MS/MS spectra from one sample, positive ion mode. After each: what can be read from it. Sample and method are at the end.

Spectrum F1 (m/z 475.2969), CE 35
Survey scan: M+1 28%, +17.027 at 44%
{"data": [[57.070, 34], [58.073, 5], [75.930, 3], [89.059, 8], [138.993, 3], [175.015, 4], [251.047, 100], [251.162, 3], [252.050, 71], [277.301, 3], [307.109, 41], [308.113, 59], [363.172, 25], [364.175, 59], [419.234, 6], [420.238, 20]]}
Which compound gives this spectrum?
C28H44O4P+; most likely C28H43O4P as [M+H]+. No structure assigned. Much of the strong signal is not assigned to this ion. Retention time: 51 s.

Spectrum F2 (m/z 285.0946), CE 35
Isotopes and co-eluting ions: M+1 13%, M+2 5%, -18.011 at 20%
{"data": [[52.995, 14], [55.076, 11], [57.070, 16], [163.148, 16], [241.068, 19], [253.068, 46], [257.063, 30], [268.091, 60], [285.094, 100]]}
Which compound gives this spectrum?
Precursor loses C2H4 to 257.063, CH4O to 253.068. Low-mass fragments fit 57.070 C4H9+. No confident formula. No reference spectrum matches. Retention time: 50 s.

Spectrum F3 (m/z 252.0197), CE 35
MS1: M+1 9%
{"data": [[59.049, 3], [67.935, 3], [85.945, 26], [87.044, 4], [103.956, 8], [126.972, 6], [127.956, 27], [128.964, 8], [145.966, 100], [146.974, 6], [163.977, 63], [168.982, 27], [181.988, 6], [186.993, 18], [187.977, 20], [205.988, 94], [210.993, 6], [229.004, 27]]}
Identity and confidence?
Likely inorganic or metal-containing ion. Retention time: 53 s.

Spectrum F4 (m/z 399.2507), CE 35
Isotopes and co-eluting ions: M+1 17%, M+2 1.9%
{"data": [[55.054, 45, "C4H7+"], [57.070, 79, "C4H9+"], [59.049, 5, "C3H7O+"], [83.085, 32, "C6H11+"], [98.984, 21, "H4O4P+"], [101.096, 18, "C6H13O+"], [125.000, 7, "C2H6O4P+"], [143.010, 12, "C2H8O5P+"], [187.977, 5], [199.073, 100, "C6H16O5P+"], [205.988, 5], [210.993, 3], [218.003, 29], [236.014, 31], [243.099, 3], [259.029, 12], [299.162, 34]]}
Identity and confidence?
Tentatively Tri(butoxyethyl)phosphate, CCCCOCCOP(=O)(OCCOCCCC)OCCOCCCC (C18H39O7P, [M+H]+). Retention time: 52 s.
Possible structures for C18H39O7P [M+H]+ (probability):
  Tri(butoxyethyl)phosphate, CCCCOCCOP(=O)(OCCOCCCC)OCCOCCCC (0.53)
  other (0.47)

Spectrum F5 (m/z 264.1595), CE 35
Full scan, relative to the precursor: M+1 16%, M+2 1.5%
{"data": [[70.065, 9, "C4H8N+"], [88.075, 61, "C4H10NO+"], [89.072, 4], [89.079, 19], [109.064, 4, "C7H9O+"], [110.068, 6], [121.064, 23, "C8H9O+"], [122.068, 21], [128.106, 21, "C7H14NO+"], [129.110, 19], [149.096, 58, "C10H13O+"], [150.099, 100]]}
What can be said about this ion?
C15H22NO3+; most likely C15H21NO3 as [M+H]+. No structure assigned. Retention time: 52 s.
Possible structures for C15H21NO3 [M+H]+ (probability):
  1-(4-methoxyphenyl)-2-methyl-2-morpholin-4-ylpropan-1-one, COc1ccc(C(=O)C(C)(C)N2CCOCC2)cc1 (0.27)
  1-(3-methoxyphenyl)-2-methyl-2-morpholin-4-ylpropan-1-one, COc1cccc(C(=O)C(C)(C)N2CCOCC2)c1 (0.05)
  2-(4-methoxyphenyl)-2-methyl-1-morpholin-4-ylpropan-1-one, COc1ccc(C(C)(C)C(=O)N2CCOCC2)cc1 (0.04)
  other (0.64)

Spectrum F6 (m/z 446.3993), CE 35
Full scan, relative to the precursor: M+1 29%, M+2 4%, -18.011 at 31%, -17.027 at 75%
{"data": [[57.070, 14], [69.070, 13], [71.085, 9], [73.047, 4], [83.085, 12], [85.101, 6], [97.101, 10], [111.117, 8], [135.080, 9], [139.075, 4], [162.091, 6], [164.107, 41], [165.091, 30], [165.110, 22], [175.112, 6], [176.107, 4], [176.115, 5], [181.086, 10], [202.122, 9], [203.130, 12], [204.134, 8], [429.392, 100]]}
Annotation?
Composition C29H52NO2+; not identified further. Another ion of the same compound would help confirm this. Much of the strong signal is not assigned to this ion. Retention time: 55 s.

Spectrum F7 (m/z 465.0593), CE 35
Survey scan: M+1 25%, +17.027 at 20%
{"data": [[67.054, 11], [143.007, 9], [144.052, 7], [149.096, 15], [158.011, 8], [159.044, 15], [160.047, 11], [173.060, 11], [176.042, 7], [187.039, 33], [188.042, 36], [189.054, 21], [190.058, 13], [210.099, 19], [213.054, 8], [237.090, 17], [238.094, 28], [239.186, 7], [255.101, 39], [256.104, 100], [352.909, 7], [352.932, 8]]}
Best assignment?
Low-mass fragments fit 149.096 C10H13O+, 67.054 C5H7+. No confident formula. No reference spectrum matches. Retention time: 50 s.

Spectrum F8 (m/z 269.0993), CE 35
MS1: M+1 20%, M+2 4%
{"data": [[57.069, 4, "C4H9+"], [78.883, 4], [81.040, 5], [81.069, 6, "C6H9+"], [91.054, 7, "C7H7+"], [104.992, 18], [137.006, 5, "C7H5OS+"], [184.034, 6, "C12H8S+•"], [185.041, 8, "C12H9S+"], [197.042, 5, "C13H9S+"], [213.036, 35, "C13H9OS+"], [225.036, 10, "C14H9OS+"], [226.045, 6, "C14H10OS+•"], [240.060, 7, "C15H12OS+•"], [241.068, 50, "C15H13OS+"], [248.064, 5], [253.068, 5, "C16H13OS+"], [269.099, 100, "C17H17OS+ (precursor)"]]}
What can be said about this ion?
[M+H]+ of C17H16OS; probably 2,4-Diethyl-thioxanthen-9-one, CCc1cc(CC)c2sc3ccccc3c(=O)c2c1 or a near isomer. Retention time: 52 s.
Possible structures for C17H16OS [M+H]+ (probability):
  2,4-Diethyl-thioxanthen-9-one, CCc1cc(CC)c2sc3ccccc3c(=O)c2c1 (0.46)
  other (0.54)

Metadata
Organism or sample type: Homo sapiens
Instrument: Thermo Orbitrap Fusion Lumos Tribrid
Study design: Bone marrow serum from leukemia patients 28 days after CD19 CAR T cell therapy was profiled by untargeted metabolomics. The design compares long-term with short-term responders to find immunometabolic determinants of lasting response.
Time: day 28 after CAR T infusion
Method: HILIC positive
Clinical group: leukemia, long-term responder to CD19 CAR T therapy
Treatment: CD19 CAR T cell therapy
Material: bone marrow serum
Dataset: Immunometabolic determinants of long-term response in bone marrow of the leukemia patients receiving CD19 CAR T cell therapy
